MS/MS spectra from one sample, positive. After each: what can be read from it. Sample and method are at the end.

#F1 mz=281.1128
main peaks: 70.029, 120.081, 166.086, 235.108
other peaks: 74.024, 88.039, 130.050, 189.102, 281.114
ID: [M+H]+ of C13H16N2O5; best candidate, uncertain: beta-aspartyl-phenylalanine, NC(CC(=O)NC(Cc1ccccc1)C(=O)O)C(=O)O. Estimated probability 0.62. It comes off at 69 s.
Annotated peaks: 70.029: C3H4NO+; 74.024: C2H4NO2+; 88.039: C3H6NO2+ loss of C10H11NO3; 120.081: C8H10N+ loss of C5H7NO5; 130.050: C5H8NO3+ loss of C8H9NO2; 166.086: C9H12NO2+ loss of C4H5NO3; 189.102: C11H13N2O+ loss of C2H4O4; 235.108: C12H15N2O3+ loss of CH2O2; 281.114: C13H17N2O5+ precursor
Structure candidates for C13H16N2O5 [M+H]+, most likely first: beta-aspartyl-phenylalanine, NC(CC(=O)NC(Cc1ccccc1)C(=O)O)C(=O)O: 62%; Asp-Phe, NC(CC(=O)O)C(=O)NC(Cc1ccccc1)C(=O)O: 5%; other: 33%

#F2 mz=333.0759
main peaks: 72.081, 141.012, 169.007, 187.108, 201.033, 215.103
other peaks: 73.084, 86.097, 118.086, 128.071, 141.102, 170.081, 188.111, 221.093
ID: Likely COC(=O)Cc1cn(C2OC(CO)C(O)C2O)c(=S)[nH]c1=O (C12H16N2O7S, [M+H]+). Class: Pyrimidine nucleosides. Estimated probability 0.71. It comes off at 70 s.
Annotated peaks: 72.081: C4H10N+; 86.097: C5H12N+; 118.086: C5H12NO2+; 128.071: C6H10NO2+; 141.012: C5H5N2OS+ loss of C7H12O6; 141.102: C7H13N2O+ loss of C5H4O6S; 169.007: C6H5N2O2S+ loss of C6H12O5; 170.081: C8H12NO3+ loss of C4H5NO4S; 187.108: C8H15N2O3+ loss of C4H2O4S; 201.033: C7H9N2O3S+ from *n1cc(CC(=O)OC)c(=O)[nH]c1=S; 215.103: C9H15N2O4+ loss of C3H2O3S; 221.093: C11H13N2O3+ loss of CH4O4S
Structure candidates, most likely first: COC(=O)Cc1cn(C2OC(CO)C(O)C2O)c(=S)[nH]c1=O as [M+H]+: 71%; COC(=O)CSc1[nH]c(=O)cc[n+]1C1OC(CO)C(O)C1O as [M+H]+: 4%; other: 25%

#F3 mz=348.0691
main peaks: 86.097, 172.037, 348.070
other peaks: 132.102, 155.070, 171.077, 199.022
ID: Likely formula C14H15NO8 ([M+Na]+, ion C14H15NNaO8+). Estimated probability 0.81. It comes off at 70 s.
Annotated peaks: 155.070: C8H11O3+ loss of C6H4NNaO5; 172.037: C8H7NNaO2+ loss of C6H8O6; 199.022: C6H8NaO6+ loss of C8H7NO2; 348.070: C14H15NNaO8+ precursor
Structure candidates for C14H15NO8 [M+Na]+, most likely first: Dihyroxy-1H-indole glucuronide I, O=C(O)C1OC(Oc2cc3[nH]ccc3cc2O)C(O)C(O)C1O: 8%; O=C1Nc2ccccc2C1OC1OC(C(=O)O)C(O)C(O)C1O (in silico): 5%; other: 87%

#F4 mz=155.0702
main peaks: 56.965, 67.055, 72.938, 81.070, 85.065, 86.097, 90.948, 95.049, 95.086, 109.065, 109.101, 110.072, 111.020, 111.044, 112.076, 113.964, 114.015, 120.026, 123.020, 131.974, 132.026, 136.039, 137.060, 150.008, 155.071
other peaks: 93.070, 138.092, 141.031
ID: Mass differences fit H2O to 137.060, CH2O2 to 109.065, C2H4O2 to 95.049, C2H2O3 to 81.070. Low-mass fragments fit 111.044 C6H7O2+, 110.072 C5H8N3+, 109.065 C7H9O+, 95.086 C7H11+, 95.049 C6H7O+, 93.070 C7H9+, 85.065 C5H9O+, 81.070 C6H9+, 67.055 C5H7+. It comes off at 66 s.

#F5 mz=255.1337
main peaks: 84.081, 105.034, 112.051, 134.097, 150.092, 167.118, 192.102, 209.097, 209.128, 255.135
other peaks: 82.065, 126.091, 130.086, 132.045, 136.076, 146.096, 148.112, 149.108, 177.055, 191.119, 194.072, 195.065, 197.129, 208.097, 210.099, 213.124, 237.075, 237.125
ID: Ion formula probably C12H19N2O4+. Estimated probability 0.72. It comes off at 68 s.
Annotated peaks: 82.065: C5H8N+ loss of C7H11NO4; 84.081: C5H10N+ loss of C7H9NO4; 105.034: C7H5O+ loss of C5H14N2O3; 126.091: C7H12NO+ loss of C5H7NO3; 130.086: C6H12NO2+ loss of C6H7NO2; 132.045: C8H6NO+ loss of C4H13NO3; 134.097: C9H12N+ loss of C3H7NO4; 136.076: C8H10NO+ loss of C4H9NO3; 146.096: C10H12N+ loss of C2H7NO4; 148.112: C10H14N+ loss of C2H5NO4; 149.108: C9H13N2+ loss of C3H6O4; 150.092: C9H12NO+ loss of C3H7NO3; 167.118: C9H15N2O+ loss of C3H4O3; 177.055: C10H9O3+ loss of C2H10N2O; 191.119: C11H15N2O+ loss of CH2O2 + H2O; 192.102: C11H14NO2+ loss of CH5NO2; 195.065: C10H11O4+ loss of C2H8N2; 197.129: C10H17N2O2+ loss of C2H2O2; 208.097: C11H14NO3+ loss of CH5NO; 209.128: C11H17N2O2+ loss of CH2O2; 213.124: C10H17N2O3+ loss of C2H2O; 255.135: C12H19N2O4+ precursor

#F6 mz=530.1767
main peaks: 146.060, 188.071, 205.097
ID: Formula candidates: C25H28N3O10+ (score 0.16, explains 100%). It comes off at 67 s.

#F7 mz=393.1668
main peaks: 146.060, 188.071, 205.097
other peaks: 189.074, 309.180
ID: Formula candidates: C19H25N2O7+ (score 0.16, explains 86%). It comes off at 72 s.

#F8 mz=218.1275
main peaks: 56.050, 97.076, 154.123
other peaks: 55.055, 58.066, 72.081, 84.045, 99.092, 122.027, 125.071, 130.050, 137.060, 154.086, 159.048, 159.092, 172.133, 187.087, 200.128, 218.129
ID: Likely Noramidopyrine, CNc1c(C)n(C)n(-c2ccccc2)c1=O (C12H15N3O, [M+H]+). Estimated probability 0.77. It comes off at 67 s.
Annotated peaks: 55.055: C4H7+ loss of C8H9N3O; 56.050: C3H6N+ loss of C9H10N2O; 58.066: C3H8N+ loss of C9H8N2O; 72.081: C4H10N+ loss of C8H6N2O; 84.045: C4H6NO+ loss of C8H10N2; 97.076: C5H9N2+ loss of C7H7NO; 99.092: C5H11N2+ loss of C7H5NO; 125.071: C6H9N2O+ loss of C6H7N; 159.092: C10H11N2+ loss of C2H5NO; 187.087: C11H11N2O+ loss of CH5N; 218.129: C12H16N3O+ precursor
Structure candidates for C12H15N3O [M+H]+, most likely first: Noramidopyrine, CNc1c(C)n(C)n(-c2ccccc2)c1=O: 77%; other: 23%

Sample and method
Source: Homo sapiens
MS platform: Q Exactive
Sample: method: C18 positive ESI, Q Exactive; material: urine; extract: methanol; clinical group: healthy
Title: Amerindians UrbanizationGradient
Keywords: feces, urine, skin, urban
